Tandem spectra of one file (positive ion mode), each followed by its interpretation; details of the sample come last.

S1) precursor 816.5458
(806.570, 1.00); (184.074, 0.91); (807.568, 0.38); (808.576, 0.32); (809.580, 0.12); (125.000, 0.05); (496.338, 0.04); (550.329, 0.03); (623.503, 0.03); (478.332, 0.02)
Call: Tentative composition C45H80NNaO8P+. Another ion of the same compound would help confirm this. Some main peaks are unassigned, so the spectrum may be mixed. Elutes at 6.1 min.

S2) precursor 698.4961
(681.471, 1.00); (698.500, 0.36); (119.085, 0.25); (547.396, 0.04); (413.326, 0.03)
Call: Tentative composition C42H68NO7+. Elutes at 6.2 min.
Peak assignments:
- 698.500 C42H68NO7+ precursor
- 681.471 C42H65O7+
- 547.396 C33H55O6+
- 119.085 C9H11+
Structure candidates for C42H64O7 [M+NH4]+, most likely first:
- CCCCCCCCCCCCCCCCCC(=O)OCC(O)C1OC(c2ccc(C)c(C)c2)OC2COC(c3ccc(C)c(C)c3)OC21 (0.14)
- other (0.86)

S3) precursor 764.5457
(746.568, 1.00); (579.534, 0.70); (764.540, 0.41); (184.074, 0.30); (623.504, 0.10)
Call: Tentative composition C40H79NO10P+. Elutes at 6.5 min.

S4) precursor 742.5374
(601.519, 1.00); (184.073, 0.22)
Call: Tentative composition C41H77NO8P+. Likely class: Glycerophospholipids. Elutes at 6.6 min.
Peak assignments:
- 601.519 C39H69O4+
- 184.073 C5H15NO4P+

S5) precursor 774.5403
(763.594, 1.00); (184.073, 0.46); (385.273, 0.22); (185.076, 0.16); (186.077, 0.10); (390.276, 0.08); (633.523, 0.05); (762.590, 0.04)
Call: Composition C45H77NO7P+; not identified further. Elutes at 6.7 min.

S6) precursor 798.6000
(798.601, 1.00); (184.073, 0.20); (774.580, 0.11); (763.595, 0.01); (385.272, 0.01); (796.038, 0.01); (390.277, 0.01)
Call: Tentative composition C45H85NO8P+. Likely class: Glycerophospholipids. Elutes at 6.8 min.
Peak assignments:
- 798.601 C45H85NO8P+ precursor
- 184.073 C5H15NO4P+

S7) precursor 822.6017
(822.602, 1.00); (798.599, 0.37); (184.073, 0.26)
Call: Tentative composition C47H85NO8P+. Elutes at 6.8 min.

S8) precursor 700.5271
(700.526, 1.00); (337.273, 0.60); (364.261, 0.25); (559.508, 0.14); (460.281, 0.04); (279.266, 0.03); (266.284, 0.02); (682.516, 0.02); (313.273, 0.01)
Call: A weak lead: PE O-34:3, C39H74NO7P, [M+H]+. Elutes at 6.8 min.
Peak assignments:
- 700.526 C39H75NO7P+ precursor
- 559.508 C37H67O3+
- 460.281 C23H43NO6P+
- 364.261 C18H39NO4P+
- 337.273 C21H37O3+
- 279.266 C19H35O+

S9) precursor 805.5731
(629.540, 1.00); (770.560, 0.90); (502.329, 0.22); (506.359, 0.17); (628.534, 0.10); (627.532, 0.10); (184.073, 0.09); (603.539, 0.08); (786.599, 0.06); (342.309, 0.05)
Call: A weak lead: PS 36:2, C42H78NO10P, [M+NH4]+. Elutes at 7.0 min.
Peak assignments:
- 629.540 C36H74N2O4P+
- 628.534 C40H70NO4+
- 506.359 C26H53NO6P+
- 502.329 C26H49NO6P+
- 184.073 C5H15NO4P+

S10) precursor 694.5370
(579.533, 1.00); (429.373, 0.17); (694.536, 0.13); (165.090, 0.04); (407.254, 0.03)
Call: Tentative composition C37H77NO8P+. A better scan would help confirm this. Elutes at 7.0 min.

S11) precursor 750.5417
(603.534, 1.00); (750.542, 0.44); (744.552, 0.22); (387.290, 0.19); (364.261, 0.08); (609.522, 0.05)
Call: Tentative composition C43H77NO7P+. Likely class: Glycerophospholipids. Elutes at 7.0 min.
Peak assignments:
- 750.542 C43H77NO7P+ precursor
- 603.534 C39H71O4+
- 387.290 C25H39O3+

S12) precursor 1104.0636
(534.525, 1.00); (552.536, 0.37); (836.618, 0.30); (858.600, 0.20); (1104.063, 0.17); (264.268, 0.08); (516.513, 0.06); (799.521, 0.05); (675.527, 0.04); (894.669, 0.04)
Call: Tentative composition C70H139N2O6+. Some main peaks are unassigned, so the spectrum may be mixed. Elutes at 7.2 min.

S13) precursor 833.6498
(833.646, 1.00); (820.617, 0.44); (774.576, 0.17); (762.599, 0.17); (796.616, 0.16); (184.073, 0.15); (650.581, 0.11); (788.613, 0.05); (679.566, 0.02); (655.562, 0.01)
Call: Composition C47H91N2NaO6P+; not identified further. Likely class: Sphingolipids. Elutes at 7.4 min.
Peak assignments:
- 833.646 C47H91N2NaO6P+ precursor
- 774.576 C44H82NNaO6P+

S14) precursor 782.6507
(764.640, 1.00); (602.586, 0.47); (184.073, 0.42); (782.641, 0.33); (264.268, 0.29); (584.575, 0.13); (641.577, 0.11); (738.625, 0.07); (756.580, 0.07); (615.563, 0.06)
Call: Precursor loses H2O to 764.640, C6H12O6 to 602.586. No confident formula. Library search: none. Elutes at 7.5 min.

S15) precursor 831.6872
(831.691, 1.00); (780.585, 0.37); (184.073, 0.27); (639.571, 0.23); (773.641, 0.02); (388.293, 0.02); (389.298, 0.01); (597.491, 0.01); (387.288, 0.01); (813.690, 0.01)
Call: Tentative composition C47H96N2O7P+. A better scan would help confirm this. Elutes at 7.5 min.
Peak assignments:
- 831.691 C47H96N2O7P+ precursor
- 773.641 C45H90O7P+
- 184.073 C5H15NO4P+

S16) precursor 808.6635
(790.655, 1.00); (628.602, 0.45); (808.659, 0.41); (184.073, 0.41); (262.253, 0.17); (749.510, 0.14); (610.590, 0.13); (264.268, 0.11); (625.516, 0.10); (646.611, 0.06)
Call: Precursor loses H2O to 790.655, C6H12O6 to 628.602. No confident formula. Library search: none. Elutes at 7.6 min.

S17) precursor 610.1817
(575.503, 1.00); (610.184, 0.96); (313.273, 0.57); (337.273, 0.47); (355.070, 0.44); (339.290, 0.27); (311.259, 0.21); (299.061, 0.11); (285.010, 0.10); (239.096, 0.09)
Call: Reads as siloxane background ion. A better scan would help confirm this. Elutes at 7.6 min.

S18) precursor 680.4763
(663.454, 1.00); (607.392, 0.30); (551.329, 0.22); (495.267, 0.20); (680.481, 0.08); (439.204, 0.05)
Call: [M+NH4]+ of C42H63O4P, probably Tris(2,4-di-tert-butylphenyl)phosphate, CC(C)(C)c1ccc(OP(=O)(Oc2ccc(C(C)(C)C)cc2C(C)(C)C)Oc2ccc(C(C)(C)C)cc2C(C)(C)C)c(C(C)(C)C)c1. Likely class: Organic phosphoric acids and derivatives. Elutes at 7.7 min.
Peak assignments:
- 680.481 C42H67NO4P+ precursor
- 663.454 C42H64O4P+
- 607.392 C38H56O4P+
- 551.329 C34H48O4P+
- 495.267 C30H40O4P+
- 439.204 C26H32O4P+
Structure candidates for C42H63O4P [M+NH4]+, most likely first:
- Tris(2,4-di-tert-butylphenyl)phosphate, CC(C)(C)c1ccc(OP(=O)(Oc2ccc(C(C)(C)C)cc2C(C)(C)C)Oc2ccc(C(C)(C)C)cc2C(C)(C)C)c(C(C)(C)C)c1 (0.73)
- tris(3,5-ditert-butylphenyl) phosphate, CC(C)(C)c1cc(OP(=O)(Oc2cc(C(C)(C)C)cc(C(C)(C)C)c2)Oc2cc(C(C)(C)C)cc(C(C)(C)C)c2)cc(C(C)(C)C)c1 (0.04)
- other (0.23)

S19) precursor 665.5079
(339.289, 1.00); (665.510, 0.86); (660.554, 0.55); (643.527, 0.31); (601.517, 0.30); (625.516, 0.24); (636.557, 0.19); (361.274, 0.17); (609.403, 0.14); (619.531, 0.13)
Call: Tentative composition C41H70NaO5+. Elutes at 7.7 min.

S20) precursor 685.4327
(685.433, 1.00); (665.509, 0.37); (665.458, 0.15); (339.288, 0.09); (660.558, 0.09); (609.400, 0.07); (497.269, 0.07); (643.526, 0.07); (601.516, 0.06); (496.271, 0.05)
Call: Composition C42H63NaO4P+; not identified further. A better scan would help confirm this. Elutes at 7.7 min.

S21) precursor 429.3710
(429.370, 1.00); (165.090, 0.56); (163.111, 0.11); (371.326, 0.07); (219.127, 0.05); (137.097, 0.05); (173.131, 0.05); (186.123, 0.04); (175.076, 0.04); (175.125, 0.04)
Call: Composition C29H49O2+; not identified further. Likely class: Prenol lipids. A better scan would help confirm this. Elutes at 7.7 min.
Peak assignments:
- 429.370 C29H49O2+ precursor
- 175.076 C11H11O2+
- 165.090 C10H13O2+
- 163.111 C11H15O+
- 137.097 C9H13O+
Structure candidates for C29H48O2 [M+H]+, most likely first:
- Cc1c(C)c2c(c(C)c1O)CCC(C)(C=CCC(C)CCCC(C)CCCC(C)C)O2 (0.21)
- other (0.79)

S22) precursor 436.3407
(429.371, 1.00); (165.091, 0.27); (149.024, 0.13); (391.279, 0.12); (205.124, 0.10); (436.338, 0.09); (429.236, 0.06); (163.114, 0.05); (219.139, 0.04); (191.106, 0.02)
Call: Composition C26H46NO4+; not identified further. A better scan would help confirm this. Some main peaks are unassigned, so the spectrum may be mixed. Elutes at 7.7 min.

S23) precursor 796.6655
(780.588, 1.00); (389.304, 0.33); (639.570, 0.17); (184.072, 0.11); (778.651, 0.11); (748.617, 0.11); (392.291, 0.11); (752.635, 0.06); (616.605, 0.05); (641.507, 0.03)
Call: Composition C47H90NO8+; not identified further. A better scan would help confirm this. Elutes at 7.8 min.

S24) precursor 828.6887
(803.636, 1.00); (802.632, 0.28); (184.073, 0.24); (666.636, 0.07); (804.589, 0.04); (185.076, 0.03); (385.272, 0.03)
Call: Tentative composition C48H94NO9+. A better scan would help confirm this. Some main peaks are unassigned, so the spectrum may be mixed. Elutes at 7.8 min.

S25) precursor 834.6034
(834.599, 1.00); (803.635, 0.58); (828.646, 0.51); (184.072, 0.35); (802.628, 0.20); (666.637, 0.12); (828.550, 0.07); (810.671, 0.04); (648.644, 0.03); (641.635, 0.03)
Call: Tentative composition C48H85NO8P+. A better scan would help confirm this. Elutes at 7.8 min.

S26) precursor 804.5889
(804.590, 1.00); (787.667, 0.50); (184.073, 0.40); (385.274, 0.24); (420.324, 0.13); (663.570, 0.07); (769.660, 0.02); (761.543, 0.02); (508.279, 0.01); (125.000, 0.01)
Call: Composition C47H83NO7P+; not identified further. Likely class: Glycerophospholipids. Elutes at 7.8 min.
Peak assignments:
- 804.590 C47H83NO7P+ precursor
- 761.543 C45H78O7P+
- 184.073 C5H15NO4P+

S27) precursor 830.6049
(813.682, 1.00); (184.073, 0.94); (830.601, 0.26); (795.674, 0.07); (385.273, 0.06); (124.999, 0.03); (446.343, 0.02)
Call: Tentative composition C49H85NO7P+. Elutes at 7.8 min.

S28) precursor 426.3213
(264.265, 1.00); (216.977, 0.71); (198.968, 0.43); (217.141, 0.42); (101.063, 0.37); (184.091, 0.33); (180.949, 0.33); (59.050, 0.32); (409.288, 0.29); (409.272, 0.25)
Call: Small ions: 59.050 C3H7O+. No confident formula. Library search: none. Elutes at 7.8 min.

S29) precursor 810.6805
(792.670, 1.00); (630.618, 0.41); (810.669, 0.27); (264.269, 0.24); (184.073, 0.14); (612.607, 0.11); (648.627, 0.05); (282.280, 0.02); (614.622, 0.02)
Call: A weak lead: HexCer 42:2;O2, C48H91NO8, [M+H]+. Elutes at 7.9 min.
Peak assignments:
- 792.670 C48H90NO7+
- 648.627 C42H82NO3+
- 630.618 C42H80NO2+
- 612.607 C42H78NO+
- 264.269 C18H34N+

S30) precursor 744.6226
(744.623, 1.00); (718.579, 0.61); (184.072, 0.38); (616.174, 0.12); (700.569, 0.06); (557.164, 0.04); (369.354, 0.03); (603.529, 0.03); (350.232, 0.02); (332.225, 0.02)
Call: Tentative composition C43H87NO6P+. A better scan would help confirm this. Elutes at 8.0 min.

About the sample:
Organism: Mus musculus
Sample metadata: material: plasma; time: 10 months; treatment: maternal control diet, no BPA
Study: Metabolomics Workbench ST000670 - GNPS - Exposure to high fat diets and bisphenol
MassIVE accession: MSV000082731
